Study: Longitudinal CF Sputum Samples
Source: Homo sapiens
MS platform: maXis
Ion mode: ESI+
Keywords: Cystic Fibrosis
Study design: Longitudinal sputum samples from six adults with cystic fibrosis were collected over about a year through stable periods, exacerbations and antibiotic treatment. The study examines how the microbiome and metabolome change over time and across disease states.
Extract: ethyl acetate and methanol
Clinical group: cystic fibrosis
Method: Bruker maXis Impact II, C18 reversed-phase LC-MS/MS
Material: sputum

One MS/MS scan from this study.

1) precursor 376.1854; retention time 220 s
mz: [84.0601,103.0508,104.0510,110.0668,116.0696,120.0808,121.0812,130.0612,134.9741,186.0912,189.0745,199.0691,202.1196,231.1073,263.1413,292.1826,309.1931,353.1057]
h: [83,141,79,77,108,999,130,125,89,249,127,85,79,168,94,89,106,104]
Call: Ion formula probably C19H26N3O5+. (p = 0.55).
Peak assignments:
- m/z 186.0912 C12H12NO+ (loss of C7H14N2O4)
- m/z 130.0612 C4H8N3O2+
- m/z 120.0808 C8H10N+
- m/z 116.0696 C5H10NO2+
- m/z 103.0508 C3H7N2O2+
